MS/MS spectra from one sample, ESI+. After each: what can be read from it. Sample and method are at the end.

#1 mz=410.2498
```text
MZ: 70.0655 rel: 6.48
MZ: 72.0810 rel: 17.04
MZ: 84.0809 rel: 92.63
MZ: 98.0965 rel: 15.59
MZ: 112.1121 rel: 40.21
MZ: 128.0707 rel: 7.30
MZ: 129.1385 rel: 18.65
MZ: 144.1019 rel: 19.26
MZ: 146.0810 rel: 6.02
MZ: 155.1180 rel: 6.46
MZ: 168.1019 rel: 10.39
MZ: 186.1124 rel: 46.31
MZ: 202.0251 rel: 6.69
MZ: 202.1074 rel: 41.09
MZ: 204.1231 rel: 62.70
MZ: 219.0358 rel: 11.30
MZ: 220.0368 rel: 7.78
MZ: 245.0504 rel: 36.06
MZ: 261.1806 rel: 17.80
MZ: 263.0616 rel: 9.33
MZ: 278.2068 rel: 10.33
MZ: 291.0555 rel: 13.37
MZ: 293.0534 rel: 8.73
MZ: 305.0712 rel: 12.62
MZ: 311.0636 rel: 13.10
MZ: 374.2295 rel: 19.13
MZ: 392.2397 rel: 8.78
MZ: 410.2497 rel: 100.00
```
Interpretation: Precursor loses 2 H2O to 374.2295, C5H8O4 to 278.2068. Low-mass fragments fit 155.1180 C8H15N2O+, 146.0810 C6H12NO3+, 144.1019 C7H14NO2+, 129.1385 C7H17N2+, 128.0707 C6H10NO2+, 112.1121 C7H14N+, 98.0965 C6H12N+, 84.0809 C5H10N+, 72.0810 C4H10N+, 70.0655 C4H8N+. Commonly read as 84.0809 (lysine or pipecolate immonium), though other structures fit. Ranked ion formulas (unconfirmed): C17H36N3O8+, score 0.11. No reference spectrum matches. Retention time: 18 s.

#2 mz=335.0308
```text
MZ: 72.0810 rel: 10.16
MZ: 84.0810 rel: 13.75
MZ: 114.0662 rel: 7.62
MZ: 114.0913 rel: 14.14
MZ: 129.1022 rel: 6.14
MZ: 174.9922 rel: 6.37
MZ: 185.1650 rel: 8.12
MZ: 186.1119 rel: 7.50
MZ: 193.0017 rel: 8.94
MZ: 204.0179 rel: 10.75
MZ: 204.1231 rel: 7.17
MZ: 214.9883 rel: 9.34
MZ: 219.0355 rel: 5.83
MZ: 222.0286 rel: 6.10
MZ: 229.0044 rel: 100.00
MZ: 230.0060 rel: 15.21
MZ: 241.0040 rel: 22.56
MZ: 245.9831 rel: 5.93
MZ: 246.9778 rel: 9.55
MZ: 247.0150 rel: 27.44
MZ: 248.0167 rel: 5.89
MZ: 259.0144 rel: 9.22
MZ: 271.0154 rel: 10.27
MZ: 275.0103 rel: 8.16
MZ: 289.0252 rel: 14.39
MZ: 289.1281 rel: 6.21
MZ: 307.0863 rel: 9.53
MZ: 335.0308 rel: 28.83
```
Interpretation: Likely metal adduct ion. Estimated probability 0.53. Retention time: 17 s.

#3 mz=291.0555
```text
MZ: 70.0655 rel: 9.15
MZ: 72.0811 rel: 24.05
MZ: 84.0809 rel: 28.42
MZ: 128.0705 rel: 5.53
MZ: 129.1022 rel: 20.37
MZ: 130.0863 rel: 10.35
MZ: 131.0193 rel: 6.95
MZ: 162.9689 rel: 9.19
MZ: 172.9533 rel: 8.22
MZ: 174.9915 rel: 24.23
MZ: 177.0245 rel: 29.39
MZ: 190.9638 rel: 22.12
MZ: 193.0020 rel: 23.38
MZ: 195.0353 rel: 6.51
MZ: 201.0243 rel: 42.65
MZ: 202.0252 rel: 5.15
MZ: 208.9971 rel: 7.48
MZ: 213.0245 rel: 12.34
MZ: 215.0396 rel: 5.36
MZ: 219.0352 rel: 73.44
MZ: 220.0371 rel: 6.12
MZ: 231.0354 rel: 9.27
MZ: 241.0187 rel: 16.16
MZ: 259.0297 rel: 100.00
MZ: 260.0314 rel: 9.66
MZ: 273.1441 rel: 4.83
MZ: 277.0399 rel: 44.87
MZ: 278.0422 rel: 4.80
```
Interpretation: Precursor loses CH4O to 259.0297. Low-mass fragments fit 84.0809 C5H10N+, 72.0811 C4H10N+, 70.0655 C4H8N+. Commonly read as 84.0809 (lysine or pipecolate immonium), though other structures fit. Formula: undetermined. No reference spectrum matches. Retention time: 20 s.

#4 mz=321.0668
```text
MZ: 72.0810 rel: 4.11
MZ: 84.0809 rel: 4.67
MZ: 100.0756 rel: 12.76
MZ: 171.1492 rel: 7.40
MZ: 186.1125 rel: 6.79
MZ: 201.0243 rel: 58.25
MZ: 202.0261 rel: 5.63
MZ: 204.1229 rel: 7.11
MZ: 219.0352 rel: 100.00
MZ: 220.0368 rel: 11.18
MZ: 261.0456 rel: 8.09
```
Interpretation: Low-mass fragments fit 100.0756 C5H10NO+. Formula: undetermined. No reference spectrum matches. Retention time: 19 s.

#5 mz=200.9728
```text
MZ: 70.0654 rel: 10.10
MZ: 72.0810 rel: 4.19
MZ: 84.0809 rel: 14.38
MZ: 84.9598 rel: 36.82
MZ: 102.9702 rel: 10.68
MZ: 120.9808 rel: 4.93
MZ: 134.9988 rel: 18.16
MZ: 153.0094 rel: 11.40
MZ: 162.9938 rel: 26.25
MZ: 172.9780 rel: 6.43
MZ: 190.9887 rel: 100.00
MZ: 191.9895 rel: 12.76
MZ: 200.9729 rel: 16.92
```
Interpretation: Probably not a sample metabolite as such: magnesium adduct ion, MgC8H3NO2S+. Estimated probability 0.62. Retention time: 14 s.

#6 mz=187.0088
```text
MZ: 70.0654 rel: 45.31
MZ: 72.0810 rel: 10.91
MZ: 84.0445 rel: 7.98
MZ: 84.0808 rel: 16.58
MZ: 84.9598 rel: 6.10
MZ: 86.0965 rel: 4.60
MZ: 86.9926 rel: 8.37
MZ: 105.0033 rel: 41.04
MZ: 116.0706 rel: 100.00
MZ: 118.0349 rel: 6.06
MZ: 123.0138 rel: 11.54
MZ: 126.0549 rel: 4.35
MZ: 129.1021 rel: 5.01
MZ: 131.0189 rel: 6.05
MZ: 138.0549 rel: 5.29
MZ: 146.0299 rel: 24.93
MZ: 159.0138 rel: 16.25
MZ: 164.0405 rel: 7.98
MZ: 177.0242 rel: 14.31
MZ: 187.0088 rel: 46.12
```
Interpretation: Precursor loses CO to 159.0138. Formula: undetermined. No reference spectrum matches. Retention time: 19 s.

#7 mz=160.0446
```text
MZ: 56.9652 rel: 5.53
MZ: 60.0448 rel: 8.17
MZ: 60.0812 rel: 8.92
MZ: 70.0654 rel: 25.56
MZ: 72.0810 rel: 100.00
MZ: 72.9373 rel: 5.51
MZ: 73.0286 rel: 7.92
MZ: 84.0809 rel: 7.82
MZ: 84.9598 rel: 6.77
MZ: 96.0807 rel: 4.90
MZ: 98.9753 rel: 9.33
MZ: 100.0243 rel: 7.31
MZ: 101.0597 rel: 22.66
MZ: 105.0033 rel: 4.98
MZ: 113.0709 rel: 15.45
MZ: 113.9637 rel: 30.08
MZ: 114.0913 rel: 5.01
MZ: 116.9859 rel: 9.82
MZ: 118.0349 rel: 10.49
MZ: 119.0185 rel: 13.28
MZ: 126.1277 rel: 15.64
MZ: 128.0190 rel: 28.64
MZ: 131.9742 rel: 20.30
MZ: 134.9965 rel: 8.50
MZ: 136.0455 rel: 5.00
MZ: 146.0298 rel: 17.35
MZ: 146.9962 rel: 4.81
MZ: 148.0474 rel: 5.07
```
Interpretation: Precursor loses CH4O to 128.0190, C2H2O to 118.0349. Low-mass fragments fit 101.0597 C5H9O2+, 84.0809 C5H10N+, 73.0286 C3H5O2+, 72.0810 C4H10N+, 70.0654 C4H8N+, 60.0448 C2H6NO+. Commonly read as 70.0654 (proline immonium), though other structures fit. Formula: undetermined. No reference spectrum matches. Retention time: 18 s.

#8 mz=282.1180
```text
MZ: 73.0287 rel: 33.15 annotation: C3H5O2+
MZ: 81.0336 rel: 12.71 annotation: C5H5O+
MZ: 84.0808 rel: 10.69 annotation: C5H10N+
MZ: 84.9597 rel: 11.11
MZ: 85.0285 rel: 22.75 annotation: C4H5O2+
MZ: 97.0284 rel: 20.20 annotation: C5H5O2+
MZ: 98.9752 rel: 14.87
MZ: 114.0550 rel: 21.29 annotation: C5H8NO2+
MZ: 115.0389 rel: 16.64 annotation: C5H7O3+
MZ: 132.0655 rel: 69.63 annotation: C5H10NO3+
MZ: 133.0318 rel: 16.98
MZ: 144.0656 rel: 27.81 annotation: C6H10NO3+
MZ: 144.9808 rel: 10.36
MZ: 150.0767 rel: 59.42 annotation: C5H12NO4+
MZ: 158.9965 rel: 23.32
MZ: 162.9915 rel: 16.14
MZ: 177.0070 rel: 17.36
MZ: 200.0741 rel: 10.50
MZ: 210.0757 rel: 11.51 annotation: C10H12NO4+
MZ: 218.0849 rel: 10.90
MZ: 218.9841 rel: 10.42
MZ: 228.0870 rel: 37.99 annotation: C10H14NO5+
MZ: 246.0787 rel: 14.03
MZ: 246.0985 rel: 100.00
MZ: 263.1314 rel: 11.96
MZ: 264.0862 rel: 10.57
MZ: 264.1118 rel: 37.40
MZ: 282.1184 rel: 30.74 annotation: precursor
```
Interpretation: Tentative composition C10H20NO8+. Estimated probability 0.76. Retention time: 18 s.

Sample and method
Source: Rattus norvegicus
Instrument: maXis
Preparation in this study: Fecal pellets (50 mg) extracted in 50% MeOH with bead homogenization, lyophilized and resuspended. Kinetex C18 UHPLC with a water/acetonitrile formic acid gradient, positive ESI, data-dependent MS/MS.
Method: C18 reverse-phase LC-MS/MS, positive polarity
Material: feces
Study: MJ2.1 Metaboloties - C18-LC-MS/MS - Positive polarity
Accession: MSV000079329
